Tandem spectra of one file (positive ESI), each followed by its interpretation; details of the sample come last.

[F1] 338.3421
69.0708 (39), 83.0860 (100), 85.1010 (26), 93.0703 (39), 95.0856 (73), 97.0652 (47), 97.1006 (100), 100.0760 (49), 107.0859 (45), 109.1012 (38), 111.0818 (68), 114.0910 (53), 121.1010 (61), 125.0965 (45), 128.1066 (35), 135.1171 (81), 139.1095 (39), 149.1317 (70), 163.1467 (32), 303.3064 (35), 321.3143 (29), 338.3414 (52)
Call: C22H44NO+; most likely C22H43NO as [M+H]+. No structure assigned. Class: Fatty Acyls. Confidence 0.96. Retention time: 611 s.
Peaks: 338.3414 C22H44NO+ precursor; 321.3143 C22H41O+ (loss of NH3); 149.1317 C11H17+; 135.1171 C10H15+; 128.1066 C7H14NO+; 125.0965 C8H13O+; 121.1010 C9H13+; 114.0910 C6H12NO+; 109.1012 C8H13+; 107.0859 C8H11+; 100.0760 C5H10NO+; 97.1006 C7H13+; 97.0652 C6H9O+; 95.0856 C7H11+; 93.0703 C7H9+; 85.1010 C6H13+; 83.0860 C6H11+; 69.0708 C5H9+

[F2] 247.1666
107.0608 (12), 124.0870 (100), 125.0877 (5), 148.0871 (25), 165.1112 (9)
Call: Ion formula probably C12H19N6+. Confidence 0.74. Retention time: 621 s.
Peaks: 148.0871 C8H10N3+ (loss of C4H9N3); 124.0870 C6H10N3+; 107.0608 C6H7N2+

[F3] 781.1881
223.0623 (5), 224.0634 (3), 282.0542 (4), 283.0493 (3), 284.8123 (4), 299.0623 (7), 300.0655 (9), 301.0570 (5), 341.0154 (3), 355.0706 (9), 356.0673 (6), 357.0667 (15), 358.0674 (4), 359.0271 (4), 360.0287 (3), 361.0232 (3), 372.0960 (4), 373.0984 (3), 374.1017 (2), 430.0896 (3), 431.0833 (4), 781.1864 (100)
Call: Likely siloxane background ion. A better scan would help confirm this. Confidence 0.93. Retention time: 625 s.

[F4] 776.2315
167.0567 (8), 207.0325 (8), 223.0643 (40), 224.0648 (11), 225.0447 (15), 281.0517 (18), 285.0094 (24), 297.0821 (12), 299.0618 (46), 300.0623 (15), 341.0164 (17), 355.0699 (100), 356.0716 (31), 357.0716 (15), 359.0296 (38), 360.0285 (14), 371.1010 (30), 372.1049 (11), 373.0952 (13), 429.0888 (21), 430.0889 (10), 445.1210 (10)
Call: By mass alone: 167.0567 C6H7N4O2+. Formula: undetermined. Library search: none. Retention time: 628 s.

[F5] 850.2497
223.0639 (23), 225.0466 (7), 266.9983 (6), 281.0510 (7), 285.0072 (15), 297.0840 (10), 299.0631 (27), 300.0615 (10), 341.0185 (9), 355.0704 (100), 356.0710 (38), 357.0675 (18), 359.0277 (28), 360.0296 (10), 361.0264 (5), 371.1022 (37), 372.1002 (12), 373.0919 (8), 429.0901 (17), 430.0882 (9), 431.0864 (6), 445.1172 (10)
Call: Likely siloxane background ion. Confidence 0.95. Retention time: 651 s.

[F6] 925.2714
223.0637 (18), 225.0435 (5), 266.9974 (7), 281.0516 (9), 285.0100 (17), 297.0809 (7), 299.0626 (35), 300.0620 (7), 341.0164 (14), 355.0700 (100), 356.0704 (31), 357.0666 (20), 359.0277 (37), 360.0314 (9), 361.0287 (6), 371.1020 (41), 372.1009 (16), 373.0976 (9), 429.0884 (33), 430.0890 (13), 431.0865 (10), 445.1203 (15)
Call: Likely siloxane background ion. Confidence 0.95. Retention time: 679 s.

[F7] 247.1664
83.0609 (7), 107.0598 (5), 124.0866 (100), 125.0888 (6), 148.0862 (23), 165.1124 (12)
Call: Ion formula probably C12H19N6+. Confidence 0.74. Retention time: 772 s.
Peaks: 148.0862 C8H10N3+ (loss of C4H9N3); 124.0866 C6H10N3+; 107.0598 C6H7N2+; 83.0609 C4H7N2+

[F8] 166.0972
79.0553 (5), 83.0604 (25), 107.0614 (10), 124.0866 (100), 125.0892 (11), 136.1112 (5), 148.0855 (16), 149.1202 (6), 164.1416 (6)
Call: C8H12N3O+; most likely C8H11N3O as [M+H]+. No structure assigned. Class: Organonitrogen compounds. A better scan would help confirm this. Confidence 0.88. Retention time: 785 s.
Peaks: 124.0866 C6H10N3+ (loss of C2H2O); 107.0614 C6H7N2+ (loss of C2H5NO); 83.0604 C4H7N2+ (loss of C4H5NO)

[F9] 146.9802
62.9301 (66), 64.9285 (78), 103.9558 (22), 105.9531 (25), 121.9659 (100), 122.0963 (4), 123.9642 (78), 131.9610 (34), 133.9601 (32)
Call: Likely inorganic or metal-containing ion. Confidence 0.80. Retention time: 787 s.

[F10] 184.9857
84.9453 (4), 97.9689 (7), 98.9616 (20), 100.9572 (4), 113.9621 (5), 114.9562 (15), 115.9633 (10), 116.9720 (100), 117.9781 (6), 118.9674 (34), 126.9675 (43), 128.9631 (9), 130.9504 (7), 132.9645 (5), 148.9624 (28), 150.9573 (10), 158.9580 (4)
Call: Likely inorganic or metal-containing ion. Confidence 0.80. Retention time: 792 s.

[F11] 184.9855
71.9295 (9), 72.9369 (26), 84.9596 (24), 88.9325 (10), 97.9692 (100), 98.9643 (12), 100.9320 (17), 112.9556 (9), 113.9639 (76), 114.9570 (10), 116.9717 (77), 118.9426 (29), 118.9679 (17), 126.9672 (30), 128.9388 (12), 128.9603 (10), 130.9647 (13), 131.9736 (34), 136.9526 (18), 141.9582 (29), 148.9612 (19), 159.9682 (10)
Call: Likely inorganic or metal-containing ion. Confidence 0.80. Retention time: 796 s.

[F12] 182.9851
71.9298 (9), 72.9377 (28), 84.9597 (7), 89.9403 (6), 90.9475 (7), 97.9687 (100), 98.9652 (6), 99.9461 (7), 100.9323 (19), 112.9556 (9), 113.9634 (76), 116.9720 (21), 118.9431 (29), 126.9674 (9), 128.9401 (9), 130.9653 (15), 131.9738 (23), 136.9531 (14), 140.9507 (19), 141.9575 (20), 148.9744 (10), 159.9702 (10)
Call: Likely inorganic or metal-containing ion. Confidence 0.80. Retention time: 798 s.

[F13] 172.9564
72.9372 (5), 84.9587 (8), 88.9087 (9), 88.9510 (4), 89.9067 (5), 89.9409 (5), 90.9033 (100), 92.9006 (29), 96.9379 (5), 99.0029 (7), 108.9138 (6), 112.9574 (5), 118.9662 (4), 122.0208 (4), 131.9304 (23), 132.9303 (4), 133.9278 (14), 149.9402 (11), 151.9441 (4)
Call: Likely inorganic or metal-containing ion. Confidence 0.80. Retention time: 803 s.

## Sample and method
Species: Homo sapiens
Instrument: maXis
Sample metadata: clinical group: HIV-, Lifetime MDD; material: blood plasma
Project: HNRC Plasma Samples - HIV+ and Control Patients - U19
